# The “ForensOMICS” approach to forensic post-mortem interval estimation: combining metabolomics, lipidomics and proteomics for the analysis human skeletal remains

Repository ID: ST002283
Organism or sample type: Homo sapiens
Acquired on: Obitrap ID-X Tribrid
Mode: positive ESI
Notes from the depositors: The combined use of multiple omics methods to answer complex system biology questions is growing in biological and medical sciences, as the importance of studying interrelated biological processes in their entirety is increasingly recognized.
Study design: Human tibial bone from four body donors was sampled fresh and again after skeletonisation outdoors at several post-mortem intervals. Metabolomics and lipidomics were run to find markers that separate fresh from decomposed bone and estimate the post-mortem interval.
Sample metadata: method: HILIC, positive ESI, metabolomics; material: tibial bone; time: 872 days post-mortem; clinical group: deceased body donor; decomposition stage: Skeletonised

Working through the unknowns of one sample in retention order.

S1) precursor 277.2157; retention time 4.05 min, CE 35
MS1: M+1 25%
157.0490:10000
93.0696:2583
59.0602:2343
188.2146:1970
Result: Best ion formula, uncertain: C18H29O2+. Much of the strong signal is not assigned to this ion.

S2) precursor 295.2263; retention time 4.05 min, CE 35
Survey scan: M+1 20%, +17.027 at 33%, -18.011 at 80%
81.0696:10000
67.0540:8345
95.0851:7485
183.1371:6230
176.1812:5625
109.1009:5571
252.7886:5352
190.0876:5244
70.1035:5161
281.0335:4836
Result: C18H31O3+; most likely C18H30O3 as [M+H]+. No structure assigned. (p = 0.74).
Peak assignments: 67.0540 C5H7+ | 81.0696 C6H9+ | 95.0851 C7H11+ | 109.1009 C8H13+ | 183.1371 C11H19O2+

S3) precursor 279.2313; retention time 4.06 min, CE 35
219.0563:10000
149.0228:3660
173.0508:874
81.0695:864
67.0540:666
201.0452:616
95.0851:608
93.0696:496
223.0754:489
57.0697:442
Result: Best ion formula, uncertain: C18H31O2+. May be an in-source fragment. Much of the strong signal is not assigned to this ion. The spectrum may be mixed.

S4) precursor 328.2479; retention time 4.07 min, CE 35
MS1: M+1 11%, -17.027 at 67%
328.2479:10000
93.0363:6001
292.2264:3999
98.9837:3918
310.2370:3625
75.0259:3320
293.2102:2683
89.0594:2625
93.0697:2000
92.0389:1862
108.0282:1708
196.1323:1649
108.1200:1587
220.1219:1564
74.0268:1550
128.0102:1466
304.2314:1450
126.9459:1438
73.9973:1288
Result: Best ion formula, uncertain: C18H34NO4+. This ion alone may not settle the call.

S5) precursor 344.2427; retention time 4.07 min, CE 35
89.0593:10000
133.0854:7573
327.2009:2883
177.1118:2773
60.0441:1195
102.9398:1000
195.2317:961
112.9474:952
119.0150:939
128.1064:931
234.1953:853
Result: Best ion formula, uncertain: C18H34NO5+. This spectrum alone may not be enough to confirm it. (p = 0.84) The spectrum may be mixed.
Peak assignments: 60.0441 C2H6NO+ | 128.1064 C7H14NO+

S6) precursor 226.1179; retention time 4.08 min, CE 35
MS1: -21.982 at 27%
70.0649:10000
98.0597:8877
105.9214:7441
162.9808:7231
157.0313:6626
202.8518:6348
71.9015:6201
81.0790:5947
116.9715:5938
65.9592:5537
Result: The ion is C10H16N3O3+. This scan alone may not settle the call. Much of the strong signal is not assigned to this ion.

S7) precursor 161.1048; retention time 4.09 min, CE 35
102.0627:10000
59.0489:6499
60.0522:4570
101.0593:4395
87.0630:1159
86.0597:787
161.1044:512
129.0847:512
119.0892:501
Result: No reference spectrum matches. Formula: undetermined. The spectrum may be mixed.

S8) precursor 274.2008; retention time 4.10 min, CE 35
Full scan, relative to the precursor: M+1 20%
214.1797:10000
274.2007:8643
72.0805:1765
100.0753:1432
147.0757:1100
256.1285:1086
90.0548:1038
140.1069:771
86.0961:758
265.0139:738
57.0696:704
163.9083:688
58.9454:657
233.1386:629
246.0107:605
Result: Best ion formula, uncertain: C14H28NO4+. (p = 0.79).
Possible structures for C14H27NO4 [M+H]+ (probability): 3-[2-carboxyethyl(octyl)amino]propanoic acid, CCCCCCCCN(CCC(=O)O)CCC(=O)O: 0.34 | 3-(2-carboxyethylamino)-5-ethylnonanoic acid, CCCCC(CC)CC(CC(=O)O)NCCC(=O)O: 0.04 | not listed: 0.62
Peak assignments: 57.0696 C4H9+ | 72.0805 C4H10N+ | 86.0961 C5H12N+ | 90.0548 C3H8NO2+ | 100.0753 C5H10NO+ | 140.1069 C8H14NO+ | 214.1797 C12H24NO2+ (loss of C2H4O2) | 274.2007 precursor

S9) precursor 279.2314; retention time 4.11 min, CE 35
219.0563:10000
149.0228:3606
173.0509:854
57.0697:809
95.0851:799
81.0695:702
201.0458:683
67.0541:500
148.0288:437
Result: The ion is C18H31O2+. This scan alone may not settle the call. The spectrum may be mixed.

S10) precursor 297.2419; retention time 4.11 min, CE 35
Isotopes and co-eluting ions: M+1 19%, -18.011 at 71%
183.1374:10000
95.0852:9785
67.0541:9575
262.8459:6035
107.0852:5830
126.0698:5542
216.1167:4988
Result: A weak lead: FA 18:2;O, C18H32O3, [M+H]+. (p = 0.52).
Peak assignments: 67.0541 C5H7+ | 95.0852 C7H11+ | 107.0852 C8H11+ | 183.1374 C11H19O2+

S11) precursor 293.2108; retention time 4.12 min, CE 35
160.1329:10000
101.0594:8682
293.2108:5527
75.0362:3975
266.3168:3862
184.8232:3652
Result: Best ion formula, uncertain: C18H29O3+. This scan alone may not settle the call. Much of the strong signal is not assigned to this ion.

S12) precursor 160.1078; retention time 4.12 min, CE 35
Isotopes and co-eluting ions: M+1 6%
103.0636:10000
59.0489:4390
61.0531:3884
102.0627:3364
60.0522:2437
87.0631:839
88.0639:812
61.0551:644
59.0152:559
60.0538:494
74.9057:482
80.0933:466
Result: C6H14N3O2+; most likely C6H13N3O2 as [M+H]+. No structure assigned.

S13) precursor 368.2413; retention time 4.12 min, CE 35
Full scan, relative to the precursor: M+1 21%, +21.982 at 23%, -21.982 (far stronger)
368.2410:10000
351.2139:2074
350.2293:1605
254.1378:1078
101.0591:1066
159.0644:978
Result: Best ion formula, uncertain: C20H34NO5+. This scan alone may not settle the call.

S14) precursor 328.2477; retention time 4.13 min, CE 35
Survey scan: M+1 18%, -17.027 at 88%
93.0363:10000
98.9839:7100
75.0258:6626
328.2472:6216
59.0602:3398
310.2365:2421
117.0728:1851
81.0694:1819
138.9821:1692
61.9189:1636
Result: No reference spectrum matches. Formula: undetermined. Losses from the precursor: H2O to 310.2365.

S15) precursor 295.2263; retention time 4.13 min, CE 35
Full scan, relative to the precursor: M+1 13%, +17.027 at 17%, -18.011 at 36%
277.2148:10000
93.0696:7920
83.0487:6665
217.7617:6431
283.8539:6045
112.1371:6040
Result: The ion is C18H31O3+. (p = 0.97).
Peak assignments: 83.0487 C5H7O+ | 93.0696 C7H9+ | 277.2148 C18H29O2+ (loss of H2O)

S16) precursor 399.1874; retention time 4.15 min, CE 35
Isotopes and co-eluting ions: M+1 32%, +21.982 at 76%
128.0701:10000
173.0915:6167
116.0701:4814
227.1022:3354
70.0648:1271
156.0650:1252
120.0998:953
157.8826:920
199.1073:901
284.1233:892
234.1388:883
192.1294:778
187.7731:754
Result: C17H27N4O7+; most likely C17H26N4O7 as [M+H]+. No structure assigned. (p = 0.82).
Peak assignments: 70.0648 C4H8N+ | 116.0701 C5H10NO2+ | 128.0701 C6H10NO2+ | 156.0650 C7H10NO3+ | 173.0915 C7H13N2O3+ | 199.1073 C9H15N2O3+ | 227.1022 C10H15N2O4+ | 284.1233 C12H18N3O5+
